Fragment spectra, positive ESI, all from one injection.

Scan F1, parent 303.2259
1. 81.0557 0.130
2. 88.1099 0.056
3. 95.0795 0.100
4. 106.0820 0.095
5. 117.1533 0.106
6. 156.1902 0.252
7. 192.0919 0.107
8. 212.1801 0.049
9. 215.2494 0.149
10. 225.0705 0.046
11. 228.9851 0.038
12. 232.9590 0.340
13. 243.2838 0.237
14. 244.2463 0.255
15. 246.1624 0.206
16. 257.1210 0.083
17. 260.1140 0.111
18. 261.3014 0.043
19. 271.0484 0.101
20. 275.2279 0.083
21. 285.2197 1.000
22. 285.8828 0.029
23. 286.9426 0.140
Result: Tentative composition C13H32N2NaO4+. Another ion of the same compound would help confirm this. Much of the strong signal is not assigned to this ion. Observed at 1782 s.

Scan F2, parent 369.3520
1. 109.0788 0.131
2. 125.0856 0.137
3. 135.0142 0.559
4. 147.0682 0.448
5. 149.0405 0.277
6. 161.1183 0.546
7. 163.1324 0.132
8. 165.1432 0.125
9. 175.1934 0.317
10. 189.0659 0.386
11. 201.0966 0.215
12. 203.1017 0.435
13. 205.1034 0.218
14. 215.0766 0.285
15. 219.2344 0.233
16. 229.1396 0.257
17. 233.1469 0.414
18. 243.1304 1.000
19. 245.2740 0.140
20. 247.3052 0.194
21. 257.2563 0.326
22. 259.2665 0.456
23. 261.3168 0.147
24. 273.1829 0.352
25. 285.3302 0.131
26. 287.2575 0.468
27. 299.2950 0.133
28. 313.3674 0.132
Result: The ion is C27H45+. A better scan would help confirm this. Much of the strong signal is not assigned to this ion. Observed at 1783 s.

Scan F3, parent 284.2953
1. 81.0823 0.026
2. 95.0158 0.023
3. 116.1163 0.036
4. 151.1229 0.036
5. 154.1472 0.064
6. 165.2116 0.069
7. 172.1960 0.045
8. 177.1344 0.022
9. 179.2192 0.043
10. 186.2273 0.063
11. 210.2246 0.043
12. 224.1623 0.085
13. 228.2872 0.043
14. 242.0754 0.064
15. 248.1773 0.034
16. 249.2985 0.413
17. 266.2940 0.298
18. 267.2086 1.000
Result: Tentative composition C18H38NO+. Much of the strong signal is not assigned to this ion. Observed at 1784 s.

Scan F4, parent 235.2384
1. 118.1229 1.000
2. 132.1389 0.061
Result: Tentative composition C12H31N2O2+. Estimated probability 0.81. Observed at 1785 s.
Peaks: 118.1229 C6H16NO+ (C6H15NO lost); 132.1389 C7H18NO+ (C5H13NO lost)

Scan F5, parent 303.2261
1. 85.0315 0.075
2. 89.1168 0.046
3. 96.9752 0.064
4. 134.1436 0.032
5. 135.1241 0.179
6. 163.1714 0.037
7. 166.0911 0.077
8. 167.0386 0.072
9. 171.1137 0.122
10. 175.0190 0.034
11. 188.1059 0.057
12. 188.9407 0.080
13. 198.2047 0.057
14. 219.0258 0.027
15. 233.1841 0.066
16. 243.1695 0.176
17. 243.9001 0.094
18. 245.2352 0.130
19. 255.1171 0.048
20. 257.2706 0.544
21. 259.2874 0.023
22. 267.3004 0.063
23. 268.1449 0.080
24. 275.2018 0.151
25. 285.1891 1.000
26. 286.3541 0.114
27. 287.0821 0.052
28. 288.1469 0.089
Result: Tentative composition C13H32N2NaO4+. Another ion of the same compound would help confirm this. Observed at 1793 s.

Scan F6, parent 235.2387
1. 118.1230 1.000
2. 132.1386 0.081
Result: The ion is C12H31N2O2+. A better scan would help confirm this. Estimated probability 0.94. Observed at 1795 s.
Peaks: 118.1230 C6H16NO+ (C6H15NO lost); 132.1386 C7H18NO+ (C5H13NO lost)

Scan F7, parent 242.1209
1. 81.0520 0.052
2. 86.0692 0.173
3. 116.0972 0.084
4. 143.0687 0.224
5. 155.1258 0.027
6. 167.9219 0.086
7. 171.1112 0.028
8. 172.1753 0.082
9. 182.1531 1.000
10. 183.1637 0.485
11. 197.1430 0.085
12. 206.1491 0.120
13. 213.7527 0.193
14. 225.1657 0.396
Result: Tentative composition C12H20NO2S+. A better scan would help confirm this. Much of the strong signal is not assigned to this ion. Observed at 1803 s.

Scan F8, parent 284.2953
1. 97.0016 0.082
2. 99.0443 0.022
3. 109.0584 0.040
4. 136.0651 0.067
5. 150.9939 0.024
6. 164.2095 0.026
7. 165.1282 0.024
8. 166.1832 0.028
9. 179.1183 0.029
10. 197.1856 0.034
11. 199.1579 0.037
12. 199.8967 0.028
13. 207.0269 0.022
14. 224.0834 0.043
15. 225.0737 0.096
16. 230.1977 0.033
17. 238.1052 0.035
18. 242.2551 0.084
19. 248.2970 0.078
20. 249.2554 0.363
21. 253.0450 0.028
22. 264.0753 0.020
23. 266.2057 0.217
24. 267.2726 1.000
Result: Tentative composition C18H38NO+. Observed at 1805 s.

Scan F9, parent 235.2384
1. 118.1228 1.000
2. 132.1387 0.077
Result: Tentative composition C12H31N2O2+. Estimated probability 0.81. Observed at 1806 s.
Peaks: 118.1228 C6H16NO+ (C6H15NO lost); 132.1387 C7H18NO+ (C5H13NO lost)

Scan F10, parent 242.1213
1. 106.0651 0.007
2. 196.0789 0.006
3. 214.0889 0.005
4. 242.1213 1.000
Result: Ion C12H20NO2S+, likely [M+H]+ of C12H19NO2S; structure open. A better scan would help confirm this. Estimated probability 0.74. Observed at 1813 s.
Peaks: 106.0651 C7H8N+ (C5H12O2S lost); 196.0789 C10H14NOS+ (C2H6O lost); 242.1213 precursor

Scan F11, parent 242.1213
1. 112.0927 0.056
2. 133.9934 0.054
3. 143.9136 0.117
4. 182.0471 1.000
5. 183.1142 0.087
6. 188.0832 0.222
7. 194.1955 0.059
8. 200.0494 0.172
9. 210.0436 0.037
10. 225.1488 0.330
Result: Tentative composition C12H20NO2S+. A better scan would help confirm this. Much of the strong signal is not assigned to this ion. Observed at 1813 s.

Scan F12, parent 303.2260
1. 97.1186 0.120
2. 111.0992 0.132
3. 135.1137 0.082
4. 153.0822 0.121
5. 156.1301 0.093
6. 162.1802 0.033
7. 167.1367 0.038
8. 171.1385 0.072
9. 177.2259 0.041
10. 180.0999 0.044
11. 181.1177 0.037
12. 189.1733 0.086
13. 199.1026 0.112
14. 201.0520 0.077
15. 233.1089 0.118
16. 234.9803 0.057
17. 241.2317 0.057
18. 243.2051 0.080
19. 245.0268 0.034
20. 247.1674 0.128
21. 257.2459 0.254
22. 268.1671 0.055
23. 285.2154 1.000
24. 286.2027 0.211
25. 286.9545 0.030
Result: Tentative composition C13H32N2NaO4+. Another ion of the same compound would help confirm this. Observed at 1815 s.

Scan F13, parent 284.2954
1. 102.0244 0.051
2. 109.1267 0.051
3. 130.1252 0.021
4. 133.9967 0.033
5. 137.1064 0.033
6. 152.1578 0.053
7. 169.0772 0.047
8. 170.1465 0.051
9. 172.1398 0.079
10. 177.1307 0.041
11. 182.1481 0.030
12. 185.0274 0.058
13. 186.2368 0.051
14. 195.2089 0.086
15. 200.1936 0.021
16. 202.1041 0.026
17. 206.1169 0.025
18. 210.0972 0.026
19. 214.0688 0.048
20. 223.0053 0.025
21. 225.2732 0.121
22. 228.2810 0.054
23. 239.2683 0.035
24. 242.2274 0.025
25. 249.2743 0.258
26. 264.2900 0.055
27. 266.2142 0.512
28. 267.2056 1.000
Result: Tentative composition C18H38NO+. Much of the strong signal is not assigned to this ion. Observed at 1816 s.

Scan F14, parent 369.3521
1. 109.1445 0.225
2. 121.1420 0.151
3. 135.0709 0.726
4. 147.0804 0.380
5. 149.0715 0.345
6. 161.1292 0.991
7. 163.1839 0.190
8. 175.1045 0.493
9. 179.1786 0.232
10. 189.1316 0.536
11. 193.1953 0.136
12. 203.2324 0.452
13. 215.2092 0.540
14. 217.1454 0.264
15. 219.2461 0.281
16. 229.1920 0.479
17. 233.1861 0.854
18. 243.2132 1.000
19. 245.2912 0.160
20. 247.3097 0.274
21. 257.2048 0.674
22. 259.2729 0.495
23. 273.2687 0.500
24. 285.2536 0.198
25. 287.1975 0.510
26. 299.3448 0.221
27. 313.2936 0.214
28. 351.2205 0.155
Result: The ion is C27H45+. A better scan would help confirm this. Much of the strong signal is not assigned to this ion. Observed at 1819 s.

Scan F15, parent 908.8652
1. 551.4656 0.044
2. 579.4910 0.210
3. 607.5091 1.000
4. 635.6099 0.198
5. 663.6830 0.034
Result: The ion is C57H114NO6+. Much of the strong signal is not assigned to this ion. Observed at 1820 s.

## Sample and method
Sample origin: Homo sapiens
Instrument: LTQ Orbitrap Velos
Preparation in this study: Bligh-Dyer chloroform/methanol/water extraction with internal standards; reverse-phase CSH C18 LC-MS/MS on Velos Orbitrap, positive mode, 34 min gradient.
Sample metadata: treatment: mock infection; strain: HEK293T-ACE2; material: cells
Project: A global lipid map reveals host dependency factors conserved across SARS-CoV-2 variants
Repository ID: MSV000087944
